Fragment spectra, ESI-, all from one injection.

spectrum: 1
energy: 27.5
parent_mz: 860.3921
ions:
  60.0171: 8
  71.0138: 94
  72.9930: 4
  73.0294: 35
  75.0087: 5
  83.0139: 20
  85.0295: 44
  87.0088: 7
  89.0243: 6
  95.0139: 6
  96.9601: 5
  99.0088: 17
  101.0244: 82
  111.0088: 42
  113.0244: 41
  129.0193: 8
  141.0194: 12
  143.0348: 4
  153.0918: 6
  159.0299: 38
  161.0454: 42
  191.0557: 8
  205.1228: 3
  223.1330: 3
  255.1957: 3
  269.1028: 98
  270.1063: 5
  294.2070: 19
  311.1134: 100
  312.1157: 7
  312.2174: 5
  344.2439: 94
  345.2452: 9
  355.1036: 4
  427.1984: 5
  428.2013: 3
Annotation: Tentative composition C40H62NO19-.
Annotated peaks: 427.1984 C21H31O9- | 355.1036 C16H19O9- | 161.0454 C6H9O5- | 159.0299 C6H7O5- | 153.0918 C9H13O2- | 141.0194 C6H5O4- | 129.0193 C5H5O4- | 113.0244 C5H5O3- | 111.0088 C5H3O3- | 101.0244 C4H5O3- | 99.0088 C4H3O3- | 95.0139 C5H3O2- | 89.0243 C3H5O3- | 87.0088 C3H3O3- | 85.0295 C4H5O2- | 83.0139 C4H3O2- | 75.0087 C2H3O3- | 73.0294 C3H5O2- | 71.0138 C3H3O2-

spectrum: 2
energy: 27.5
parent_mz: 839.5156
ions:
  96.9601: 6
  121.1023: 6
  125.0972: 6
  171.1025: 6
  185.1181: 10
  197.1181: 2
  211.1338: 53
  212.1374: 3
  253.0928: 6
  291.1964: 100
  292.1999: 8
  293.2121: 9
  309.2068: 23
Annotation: Small ions: 125.0972 C8H13O-, 121.1023 C9H13-. No formula scored well. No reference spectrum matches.

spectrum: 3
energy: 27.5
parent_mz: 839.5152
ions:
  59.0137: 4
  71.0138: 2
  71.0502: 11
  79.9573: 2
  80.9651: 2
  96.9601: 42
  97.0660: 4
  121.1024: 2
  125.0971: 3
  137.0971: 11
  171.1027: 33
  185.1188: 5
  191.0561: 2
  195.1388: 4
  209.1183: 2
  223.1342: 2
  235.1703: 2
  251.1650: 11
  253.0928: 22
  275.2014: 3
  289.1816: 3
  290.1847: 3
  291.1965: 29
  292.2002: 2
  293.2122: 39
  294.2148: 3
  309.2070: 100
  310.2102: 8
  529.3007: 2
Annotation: Small ions: 137.0971 C9H13O-, 71.0502 C4H7O-. No formula scored well. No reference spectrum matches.

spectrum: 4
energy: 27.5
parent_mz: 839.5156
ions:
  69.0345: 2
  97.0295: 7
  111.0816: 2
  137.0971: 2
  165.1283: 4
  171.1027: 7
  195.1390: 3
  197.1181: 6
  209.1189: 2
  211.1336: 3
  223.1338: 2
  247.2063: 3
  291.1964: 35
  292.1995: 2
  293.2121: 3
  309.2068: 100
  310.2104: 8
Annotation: Small ions: 171.1027 C9H15O3-, 97.0295 C5H5O2-. No formula scored well. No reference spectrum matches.

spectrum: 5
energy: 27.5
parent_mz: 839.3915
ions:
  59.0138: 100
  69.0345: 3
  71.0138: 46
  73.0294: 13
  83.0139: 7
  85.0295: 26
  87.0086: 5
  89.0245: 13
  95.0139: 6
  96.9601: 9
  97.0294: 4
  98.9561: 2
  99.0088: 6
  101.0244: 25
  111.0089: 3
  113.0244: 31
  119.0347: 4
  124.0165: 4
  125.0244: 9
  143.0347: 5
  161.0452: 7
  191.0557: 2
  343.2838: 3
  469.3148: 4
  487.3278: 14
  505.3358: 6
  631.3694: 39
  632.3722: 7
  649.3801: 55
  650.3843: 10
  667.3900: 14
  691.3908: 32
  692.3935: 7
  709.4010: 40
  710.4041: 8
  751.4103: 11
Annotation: Tentative composition C38H63O20-.
Annotated peaks: 487.3278 C26H47O8- | 161.0452 C6H9O5- | 143.0347 C6H7O4- | 125.0244 C6H5O3- | 113.0244 C5H5O3- | 101.0244 C4H5O3- | 99.0088 C4H3O3- | 97.0294 C5H5O2- | 95.0139 C5H3O2- | 89.0245 C3H5O3- | 87.0086 C3H3O3- | 85.0295 C4H5O2- | 83.0139 C4H3O2- | 73.0294 C3H5O2- | 71.0138 C3H3O2- | 59.0138 C2H3O2-

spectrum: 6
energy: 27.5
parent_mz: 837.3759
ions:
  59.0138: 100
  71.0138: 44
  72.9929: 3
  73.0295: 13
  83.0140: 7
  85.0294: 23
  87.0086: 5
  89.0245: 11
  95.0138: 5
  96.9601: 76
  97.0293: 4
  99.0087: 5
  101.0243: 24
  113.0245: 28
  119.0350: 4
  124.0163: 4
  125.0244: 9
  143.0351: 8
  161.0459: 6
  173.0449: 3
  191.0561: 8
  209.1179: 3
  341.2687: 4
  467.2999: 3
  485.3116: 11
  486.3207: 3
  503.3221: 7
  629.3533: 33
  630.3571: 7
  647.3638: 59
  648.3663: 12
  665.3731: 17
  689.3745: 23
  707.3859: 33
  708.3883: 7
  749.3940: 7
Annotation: Small ions: 161.0459 C6H9O5-, 125.0244 C6H5O3-, 113.0245 C5H5O3-, 101.0243 C4H5O3-, 89.0245 C3H5O3-, 87.0086 C3H3O3-, 85.0294 C4H5O2-, 83.0140 C4H3O2-, 73.0295 C3H5O2-, 71.0138 C3H3O2-, 59.0138 C2H3O2-. No formula scored well. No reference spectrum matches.

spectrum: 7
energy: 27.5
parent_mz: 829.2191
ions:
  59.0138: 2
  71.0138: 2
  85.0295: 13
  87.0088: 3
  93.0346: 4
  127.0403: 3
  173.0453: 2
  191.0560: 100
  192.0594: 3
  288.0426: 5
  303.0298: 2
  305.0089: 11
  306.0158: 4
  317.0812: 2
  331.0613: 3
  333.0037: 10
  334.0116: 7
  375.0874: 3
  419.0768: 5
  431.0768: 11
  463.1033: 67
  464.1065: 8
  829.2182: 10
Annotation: Tentative composition C39H41O20-.
Annotated peaks: 829.2182 C39H41O20- (precursor) | 191.0560 C7H11O6- | 93.0346 C6H5O- | 85.0295 C4H5O2-

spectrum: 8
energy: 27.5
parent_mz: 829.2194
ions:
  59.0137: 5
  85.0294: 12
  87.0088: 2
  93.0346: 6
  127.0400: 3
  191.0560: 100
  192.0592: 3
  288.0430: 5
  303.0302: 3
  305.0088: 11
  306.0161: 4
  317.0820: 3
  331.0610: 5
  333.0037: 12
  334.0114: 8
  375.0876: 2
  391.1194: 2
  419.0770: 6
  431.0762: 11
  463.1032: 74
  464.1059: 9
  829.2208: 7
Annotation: Tentative composition C39H41O20-.
Annotated peaks: 829.2208 C39H41O20- (precursor) | 191.0560 C7H11O6- | 93.0346 C6H5O- | 85.0294 C4H5O2- | 59.0137 C2H3O2-

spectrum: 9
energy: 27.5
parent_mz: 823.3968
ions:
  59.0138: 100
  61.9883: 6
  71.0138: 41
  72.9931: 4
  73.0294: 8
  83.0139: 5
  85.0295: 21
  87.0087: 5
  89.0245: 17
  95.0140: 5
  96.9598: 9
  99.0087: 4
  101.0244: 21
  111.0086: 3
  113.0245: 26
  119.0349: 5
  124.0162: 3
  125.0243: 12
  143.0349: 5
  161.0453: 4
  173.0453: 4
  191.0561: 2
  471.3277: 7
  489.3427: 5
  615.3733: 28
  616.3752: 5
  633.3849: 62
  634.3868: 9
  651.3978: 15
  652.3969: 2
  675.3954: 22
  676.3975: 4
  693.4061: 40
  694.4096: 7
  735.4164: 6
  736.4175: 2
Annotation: Tentative composition C38H63O19-.
Annotated peaks: 651.3978 C32H59O13- | 161.0453 C6H9O5- | 143.0349 C6H7O4- | 125.0243 C6H5O3- | 119.0349 C4H7O4- | 113.0245 C5H5O3- | 101.0244 C4H5O3- | 99.0087 C4H3O3- | 95.0140 C5H3O2- | 89.0245 C3H5O3- | 87.0087 C3H3O3- | 85.0295 C4H5O2- | 83.0139 C4H3O2- | 73.0294 C3H5O2- | 72.9931 C2HO3- | 71.0138 C3H3O2- | 59.0138 C2H3O2-

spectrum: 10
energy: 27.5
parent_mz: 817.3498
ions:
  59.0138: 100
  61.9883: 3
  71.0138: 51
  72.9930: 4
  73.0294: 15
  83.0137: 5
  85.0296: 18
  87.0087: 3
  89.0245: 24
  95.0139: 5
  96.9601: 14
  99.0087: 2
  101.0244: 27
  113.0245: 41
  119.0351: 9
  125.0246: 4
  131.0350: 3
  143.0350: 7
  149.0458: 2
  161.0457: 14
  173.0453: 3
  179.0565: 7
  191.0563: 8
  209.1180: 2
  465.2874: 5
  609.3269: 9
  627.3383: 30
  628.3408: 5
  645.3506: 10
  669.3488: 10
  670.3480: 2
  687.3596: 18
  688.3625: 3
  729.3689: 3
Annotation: Tentative composition C38H57O19-.
Annotated peaks: 645.3506 C32H53O13- | 465.2874 C26H41O7- | 191.0563 C7H11O6- | 179.0565 C6H11O6- | 161.0457 C6H9O5- | 143.0350 C6H7O4- | 119.0351 C4H7O4- | 113.0245 C5H5O3- | 101.0244 C4H5O3- | 95.0139 C5H3O2- | 89.0245 C3H5O3- | 85.0296 C4H5O2- | 83.0137 C4H3O2- | 73.0294 C3H5O2- | 71.0138 C3H3O2- | 59.0138 C2H3O2-

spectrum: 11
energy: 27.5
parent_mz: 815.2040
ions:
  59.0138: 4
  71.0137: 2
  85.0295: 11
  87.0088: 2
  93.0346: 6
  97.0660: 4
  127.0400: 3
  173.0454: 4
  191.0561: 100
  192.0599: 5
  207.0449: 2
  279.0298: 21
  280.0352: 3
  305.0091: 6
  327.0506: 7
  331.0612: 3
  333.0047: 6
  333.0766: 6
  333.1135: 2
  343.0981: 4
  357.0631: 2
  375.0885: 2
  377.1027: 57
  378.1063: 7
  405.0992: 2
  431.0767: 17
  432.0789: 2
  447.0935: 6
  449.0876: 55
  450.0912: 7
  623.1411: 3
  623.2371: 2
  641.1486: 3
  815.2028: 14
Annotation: C38H39O20-; most likely C38H40O20 as [M-H]-. No structure assigned.
Annotated peaks: 815.2028 C38H39O20- (precursor) | 447.0935 C21H19O11- | 191.0561 C7H11O6- | 173.0454 C7H9O5- | 93.0346 C6H5O- | 85.0295 C4H5O2-

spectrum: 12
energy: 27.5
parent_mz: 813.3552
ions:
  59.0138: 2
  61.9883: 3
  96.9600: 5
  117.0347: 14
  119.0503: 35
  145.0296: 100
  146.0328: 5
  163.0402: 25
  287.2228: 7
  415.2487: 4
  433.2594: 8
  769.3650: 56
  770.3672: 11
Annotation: C39H57O18-; most likely C39H58O18 as [M-H]-. No structure assigned.
Annotated peaks: 287.2228 C16H31O4- | 163.0402 C9H7O3- | 145.0296 C9H5O2- | 119.0503 C8H7O- | 117.0347 C8H5O-

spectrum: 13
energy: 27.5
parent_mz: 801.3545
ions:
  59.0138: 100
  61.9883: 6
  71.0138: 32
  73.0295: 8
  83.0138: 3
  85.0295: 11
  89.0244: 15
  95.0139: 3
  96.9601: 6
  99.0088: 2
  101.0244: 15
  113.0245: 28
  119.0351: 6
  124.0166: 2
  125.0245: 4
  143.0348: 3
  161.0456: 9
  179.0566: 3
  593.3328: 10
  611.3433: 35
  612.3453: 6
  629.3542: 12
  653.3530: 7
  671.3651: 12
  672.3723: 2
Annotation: Tentative composition C38H57O18-.
Annotated peaks: 671.3651 C34H55O13- | 161.0456 C6H9O5- | 119.0351 C4H7O4- | 113.0245 C5H5O3- | 101.0244 C4H5O3- | 89.0244 C3H5O3- | 85.0295 C4H5O2- | 73.0295 C3H5O2- | 71.0138 C3H3O2- | 59.0138 C2H3O2-

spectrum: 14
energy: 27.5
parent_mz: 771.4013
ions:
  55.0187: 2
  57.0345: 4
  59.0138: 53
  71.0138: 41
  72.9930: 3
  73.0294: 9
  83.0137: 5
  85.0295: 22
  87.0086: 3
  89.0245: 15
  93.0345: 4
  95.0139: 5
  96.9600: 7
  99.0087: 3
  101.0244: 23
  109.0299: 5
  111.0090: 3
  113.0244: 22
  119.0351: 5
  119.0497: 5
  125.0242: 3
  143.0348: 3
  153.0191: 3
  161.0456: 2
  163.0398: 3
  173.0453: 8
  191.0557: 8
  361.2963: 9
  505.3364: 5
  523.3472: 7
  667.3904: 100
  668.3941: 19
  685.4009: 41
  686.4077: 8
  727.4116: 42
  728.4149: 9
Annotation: C35H63O18-; most likely C35H64O18 as [M-H]-. No structure assigned.

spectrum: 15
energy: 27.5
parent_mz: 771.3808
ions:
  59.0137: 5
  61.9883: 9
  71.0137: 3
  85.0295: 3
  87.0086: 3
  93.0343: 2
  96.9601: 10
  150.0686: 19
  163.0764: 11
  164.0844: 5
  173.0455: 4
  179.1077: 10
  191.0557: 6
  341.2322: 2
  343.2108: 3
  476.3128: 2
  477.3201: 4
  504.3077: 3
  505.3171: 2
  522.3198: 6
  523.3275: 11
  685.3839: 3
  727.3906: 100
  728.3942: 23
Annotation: Tentative composition C38H59O16-.

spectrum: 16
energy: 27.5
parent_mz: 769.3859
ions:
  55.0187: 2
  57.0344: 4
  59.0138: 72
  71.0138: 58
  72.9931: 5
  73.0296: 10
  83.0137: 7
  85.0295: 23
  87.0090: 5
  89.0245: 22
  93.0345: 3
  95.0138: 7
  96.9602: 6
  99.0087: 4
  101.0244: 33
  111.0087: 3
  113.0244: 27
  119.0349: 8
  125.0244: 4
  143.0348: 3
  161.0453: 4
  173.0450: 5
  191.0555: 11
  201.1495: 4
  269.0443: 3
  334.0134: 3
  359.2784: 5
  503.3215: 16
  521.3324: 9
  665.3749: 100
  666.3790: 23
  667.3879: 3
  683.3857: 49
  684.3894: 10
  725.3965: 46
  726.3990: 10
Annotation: C35H61O18-; most likely C35H62O18 as [M-H]-. No structure assigned.
Annotated peaks: 725.3965 C34H61O16- (CO2 lost) | 201.1495 C11H21O3- | 161.0453 C6H9O5- | 119.0349 C4H7O4- | 113.0244 C5H5O3- | 101.0244 C4H5O3- | 99.0087 C4H3O3- | 95.0138 C5H3O2- | 89.0245 C3H5O3- | 87.0090 C3H3O3- | 85.0295 C4H5O2- | 83.0137 C4H3O2- | 73.0296 C3H5O2- | 72.9931 C2HO3- | 71.0138 C3H3O2- | 59.0138 C2H3O2-

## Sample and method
Source given for the study: Broussonetia papyrifera
Instrument: Q Exactive
Project: Reference metabolome of Broussonetia papyrifera, several tissues, redundant spectra removed
